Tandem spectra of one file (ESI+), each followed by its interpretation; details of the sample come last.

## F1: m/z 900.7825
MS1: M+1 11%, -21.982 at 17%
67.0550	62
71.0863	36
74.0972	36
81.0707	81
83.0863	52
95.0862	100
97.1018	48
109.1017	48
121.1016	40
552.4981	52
Low-mass fragments fit 121.1016 C9H13+, 109.1017 C8H13+, 97.1018 C7H13+, 95.0862 C7H11+, 83.0863 C6H11+, 81.0707 C6H9+, 74.0972 C4H12N+, 71.0863 C5H11+, 67.0550 C5H7+. No formula scored well. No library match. RT = 19.1 min Energy setting: 27.5.

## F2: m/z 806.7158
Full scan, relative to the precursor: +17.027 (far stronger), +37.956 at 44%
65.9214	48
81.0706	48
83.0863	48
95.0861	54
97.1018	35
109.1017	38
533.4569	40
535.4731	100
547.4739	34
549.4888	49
Low-mass fragments fit 109.1017 C8H13+, 97.1018 C7H13+, 95.0861 C7H11+, 83.0863 C6H11+, 81.0706 C6H9+. No formula scored well. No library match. RT = 19.3 min Energy setting: 27.5.

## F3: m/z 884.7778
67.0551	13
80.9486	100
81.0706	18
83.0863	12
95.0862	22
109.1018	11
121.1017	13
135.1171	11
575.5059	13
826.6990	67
Low-mass fragments fit 135.1171 C10H15+, 121.1017 C9H13+, 109.1018 C8H13+, 95.0862 C7H11+, 83.0863 C6H11+, 81.0706 C6H9+, 67.0551 C5H7+. No formula scored well. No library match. RT = 19.3 min Energy setting: 27.5.

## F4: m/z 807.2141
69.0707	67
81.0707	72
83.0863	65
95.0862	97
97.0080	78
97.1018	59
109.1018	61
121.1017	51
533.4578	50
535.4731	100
Low-mass fragments fit 121.1017 C9H13+, 109.1018 C8H13+, 97.1018 C7H13+, 95.0862 C7H11+, 83.0863 C6H11+, 81.0707 C6H9+, 69.0707 C5H9+. No formula scored well. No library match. The spectrum may be mixed. RT = 19.3 min Energy setting: 27.5.

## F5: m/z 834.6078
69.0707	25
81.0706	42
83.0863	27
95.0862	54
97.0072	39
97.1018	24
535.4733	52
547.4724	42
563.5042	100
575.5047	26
Low-mass fragments fit 97.1018 C7H13+, 95.0862 C7H11+, 83.0863 C6H11+, 81.0706 C6H9+, 69.0707 C5H9+. No formula scored well. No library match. The spectrum may be mixed. RT = 19.3 min Energy setting: 27.5.

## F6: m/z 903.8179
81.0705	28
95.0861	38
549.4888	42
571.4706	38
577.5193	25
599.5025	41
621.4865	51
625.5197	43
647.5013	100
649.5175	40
Composition C57H108NO6+; not identified further. What was isolated is the M+1 isotope of that ion. The spectrum may be mixed. RT = 20.0 min Energy setting: 27.5.

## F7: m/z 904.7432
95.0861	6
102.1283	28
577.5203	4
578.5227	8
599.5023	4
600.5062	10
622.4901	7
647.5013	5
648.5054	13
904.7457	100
Composition C57H100NaO6+; not identified further. What was isolated is the M+1 isotope of that ion. The spectrum may be mixed. RT = 20.1 min Energy setting: 27.5.

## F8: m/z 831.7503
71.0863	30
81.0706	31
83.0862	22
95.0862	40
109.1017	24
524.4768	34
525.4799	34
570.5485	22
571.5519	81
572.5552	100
Low-mass fragments fit 109.1017 C8H13+, 95.0862 C7H11+, 83.0862 C6H11+, 81.0706 C6H9+, 71.0863 C5H11+. No formula scored well. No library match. The spectrum may be mixed. RT = 20.5 min Energy setting: 27.5.

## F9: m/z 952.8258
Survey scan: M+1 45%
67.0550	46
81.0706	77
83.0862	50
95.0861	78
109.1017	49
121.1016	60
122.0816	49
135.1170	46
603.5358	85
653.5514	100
Ion formula probably C61H108NO6+. What was isolated is the M+2 isotope of that ion. RT = 20.6 min Energy setting: 27.5.

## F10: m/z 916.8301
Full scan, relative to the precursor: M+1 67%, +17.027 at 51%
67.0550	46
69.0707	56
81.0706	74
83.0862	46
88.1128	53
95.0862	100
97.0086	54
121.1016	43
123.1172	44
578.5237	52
Ion formula probably C58H108NO6+. What was isolated is the M+2 isotope of that ion. RT = 21.2 min Energy setting: 27.5.

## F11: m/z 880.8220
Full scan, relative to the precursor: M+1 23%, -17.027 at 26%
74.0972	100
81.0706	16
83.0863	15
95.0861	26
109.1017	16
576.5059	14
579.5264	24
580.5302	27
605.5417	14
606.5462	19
Low-mass fragments fit 109.1017 C8H13+, 95.0861 C7H11+, 83.0863 C6H11+, 81.0706 C6H9+, 74.0972 C4H12N+. No formula scored well. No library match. RT = 21.7 min Energy setting: 27.5.

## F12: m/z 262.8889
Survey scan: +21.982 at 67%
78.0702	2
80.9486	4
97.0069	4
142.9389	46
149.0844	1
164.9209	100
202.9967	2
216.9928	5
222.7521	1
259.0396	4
Likely inorganic or metal-containing ion. RT = 33.6 min Energy setting: 27.5.

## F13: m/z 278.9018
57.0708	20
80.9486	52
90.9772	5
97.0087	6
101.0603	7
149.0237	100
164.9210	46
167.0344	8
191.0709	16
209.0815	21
Low-mass fragments fit 57.0708 C4H9+. No formula scored well. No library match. The spectrum may be mixed. RT = 33.8 min Energy setting: 27.5.

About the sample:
Organism or sample type: Homo sapiens
MS platform: Thermo Q Exactive Orbitrap
Study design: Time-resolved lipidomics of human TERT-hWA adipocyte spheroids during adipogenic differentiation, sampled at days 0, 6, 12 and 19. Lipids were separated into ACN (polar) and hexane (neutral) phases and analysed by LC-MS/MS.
This injection: time: day 12; method: hexane phase; reversed phase C18; positive mode; extract: hexane phase; material: Adipocyte spheroids; strain: TERT-hWA; treatment: adipogenic differentiation cocktail
Project: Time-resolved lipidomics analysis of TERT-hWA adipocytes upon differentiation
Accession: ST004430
